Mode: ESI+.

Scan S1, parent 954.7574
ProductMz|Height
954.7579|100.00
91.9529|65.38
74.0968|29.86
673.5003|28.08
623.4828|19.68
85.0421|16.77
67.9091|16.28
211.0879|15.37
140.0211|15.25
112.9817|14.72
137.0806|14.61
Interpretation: Ion formula probably C60H101NNaO6+. This ion alone may not settle the call. Eluted at 1193 s. Energy setting: 27.5.

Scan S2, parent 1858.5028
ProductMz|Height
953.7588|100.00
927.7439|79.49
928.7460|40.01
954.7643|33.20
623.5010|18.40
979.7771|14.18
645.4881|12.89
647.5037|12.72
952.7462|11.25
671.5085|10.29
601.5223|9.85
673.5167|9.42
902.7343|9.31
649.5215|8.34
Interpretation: Ion formula probably C122H201O12+. This ion alone may not settle the call. Much of the strong signal is not assigned to this ion. Eluted at 1211 s. Energy setting: 27.5.

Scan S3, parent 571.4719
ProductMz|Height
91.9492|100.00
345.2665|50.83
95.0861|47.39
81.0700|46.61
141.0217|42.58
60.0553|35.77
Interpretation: The ion is C35H64NaO4+. This ion alone may not settle the call. Much of the strong signal is not assigned to this ion. Eluted at 1217 s. Energy setting: 27.5.

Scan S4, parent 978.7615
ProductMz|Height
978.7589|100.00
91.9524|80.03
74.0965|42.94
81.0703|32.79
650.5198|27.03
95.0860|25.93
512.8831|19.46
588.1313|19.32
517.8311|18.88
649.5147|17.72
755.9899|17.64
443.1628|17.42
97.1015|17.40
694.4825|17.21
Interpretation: Ion formula probably C63H102NaO6+. What was isolated is the M+1 isotope of that ion. Eluted at 1225 s. Energy setting: 27.5.

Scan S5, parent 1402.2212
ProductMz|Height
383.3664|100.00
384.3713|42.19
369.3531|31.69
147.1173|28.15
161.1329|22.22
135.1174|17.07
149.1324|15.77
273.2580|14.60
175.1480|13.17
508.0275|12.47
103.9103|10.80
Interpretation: Small ions: 161.1329 C12H17+, 149.1324 C11H17+, 147.1173 C11H15+, 135.1174 C10H15+. Eluted at 1274 s. Energy setting: 27.5.

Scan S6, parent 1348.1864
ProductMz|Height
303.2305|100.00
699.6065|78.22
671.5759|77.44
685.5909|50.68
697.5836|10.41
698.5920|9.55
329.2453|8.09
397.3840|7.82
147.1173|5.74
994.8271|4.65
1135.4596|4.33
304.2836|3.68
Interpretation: The ion is C92H156NaO4+. This ion alone may not settle the call. Much of the strong signal is not assigned to this ion. Eluted at 1301 s. Energy setting: 27.5.

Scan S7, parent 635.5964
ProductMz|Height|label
91.9536|100.00|
95.0859|49.10|C7H11+
57.0705|38.04|C4H9+
635.5945|37.79|C41H79O4+ precursor
71.0859|33.76|C5H11+
81.0703|26.93|C6H9+
69.0704|24.00|C5H9+
83.0857|23.94|C6H11+
109.1015|23.86|C8H13+
85.1015|18.02|C6H13+
111.1175|17.42|C8H15+
257.2676|17.19|
254.7716|16.69|
101.1265|15.43|
Interpretation: Ion formula probably C41H79O4+. Confidence 0.74. Eluted at 1310 s. Energy setting: 27.5.

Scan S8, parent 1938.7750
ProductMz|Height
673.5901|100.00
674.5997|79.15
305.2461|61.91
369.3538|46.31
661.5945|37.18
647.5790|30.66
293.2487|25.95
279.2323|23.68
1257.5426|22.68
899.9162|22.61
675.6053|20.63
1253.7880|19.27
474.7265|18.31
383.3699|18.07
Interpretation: Ion formula probably C126H233O12+. This ion alone may not settle the call. Much of the strong signal is not assigned to this ion. Eluted at 1326 s. Energy setting: 27.5.

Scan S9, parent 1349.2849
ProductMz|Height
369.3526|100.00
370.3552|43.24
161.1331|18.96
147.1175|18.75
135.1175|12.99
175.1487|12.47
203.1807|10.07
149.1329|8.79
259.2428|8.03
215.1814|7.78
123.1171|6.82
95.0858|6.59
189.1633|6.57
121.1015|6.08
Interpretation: Small ions: 161.1331 C12H17+, 149.1329 C11H17+, 147.1175 C11H15+, 135.1175 C10H15+, 123.1171 C9H15+, 121.1015 C9H13+, 95.0858 C7H11+. Eluted at 1335 s. Energy setting: 27.5.

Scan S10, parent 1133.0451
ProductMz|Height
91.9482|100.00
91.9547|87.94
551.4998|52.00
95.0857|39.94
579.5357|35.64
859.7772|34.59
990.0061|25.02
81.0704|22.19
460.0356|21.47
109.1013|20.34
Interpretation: Small ions: 109.1013 C8H13+, 95.0857 C7H11+, 81.0704 C6H9+. Eluted at 1336 s. Energy setting: 27.5.

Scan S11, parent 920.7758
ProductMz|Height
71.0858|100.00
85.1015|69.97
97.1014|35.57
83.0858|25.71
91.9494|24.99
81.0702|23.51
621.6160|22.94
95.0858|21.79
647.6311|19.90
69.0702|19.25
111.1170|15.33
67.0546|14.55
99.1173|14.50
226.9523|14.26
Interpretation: Small ions: 111.1170 C8H15+, 99.1173 C7H15+, 97.1014 C7H13+, 95.0858 C7H11+, 85.1015 C6H13+, 83.0858 C6H11+, 81.0702 C6H9+, 71.0858 C5H11+, 69.0702 C5H9+, 67.0546 C5H7+. The spectrum may be mixed. Eluted at 1344 s. Energy setting: 27.5.

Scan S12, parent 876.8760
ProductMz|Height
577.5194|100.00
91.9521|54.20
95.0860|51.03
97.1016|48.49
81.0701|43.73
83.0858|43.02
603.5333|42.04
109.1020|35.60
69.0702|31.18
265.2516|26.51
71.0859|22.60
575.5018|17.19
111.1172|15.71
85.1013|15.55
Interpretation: Small ions: 111.1172 C8H15+, 109.1020 C8H13+, 97.1016 C7H13+, 95.0860 C7H11+, 85.1013 C6H13+, 83.0858 C6H11+, 81.0701 C6H9+, 71.0859 C5H11+, 69.0702 C5H9+. The spectrum may be mixed. Eluted at 1349 s. Energy setting: 27.5.

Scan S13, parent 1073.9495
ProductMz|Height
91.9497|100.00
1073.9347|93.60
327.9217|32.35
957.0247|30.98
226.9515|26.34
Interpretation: The ion is C69H126NaO6+. This ion alone may not settle the call. Much of the strong signal is not assigned to this ion. Eluted at 1352 s. Energy setting: 27.5.

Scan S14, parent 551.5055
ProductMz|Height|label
91.9528|100.00|
95.0861|64.16|C7H11+
57.0705|50.49|C4H9+
71.0859|49.44|C5H11+
81.0703|44.17|C6H9+
551.4993|40.38|C35H67O4+ precursor
85.1013|39.62|C6H13+
310.9964|37.70|
291.7979|33.33|
175.0509|32.20|
68.0151|27.25|
Interpretation: The ion is C35H67O4+. Confidence 0.99. Eluted at 1353 s. Energy setting: 27.5.

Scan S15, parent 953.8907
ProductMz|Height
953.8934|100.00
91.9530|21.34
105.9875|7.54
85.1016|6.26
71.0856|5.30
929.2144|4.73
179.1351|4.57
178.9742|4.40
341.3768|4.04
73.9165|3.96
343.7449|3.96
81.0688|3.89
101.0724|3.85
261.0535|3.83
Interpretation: Small ions: 101.0724 C4H9N2O+, 85.1016 C6H13+, 71.0856 C5H11+. Eluted at 1369 s. Energy setting: 27.5.

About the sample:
Organism or sample type: Mus musculus
Mass spectrometer: Thermo Q Exactive Orbitrap
Study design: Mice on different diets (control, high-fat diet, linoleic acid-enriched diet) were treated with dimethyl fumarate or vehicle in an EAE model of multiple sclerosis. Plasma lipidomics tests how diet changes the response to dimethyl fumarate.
Treatment: vehicle
Medium: control diet
Material: blood plasma
Run details: chromatography: Reversed phase; Thermo Acclaim C30 (150 x 2.1mm,3um); diet: ctrl
Data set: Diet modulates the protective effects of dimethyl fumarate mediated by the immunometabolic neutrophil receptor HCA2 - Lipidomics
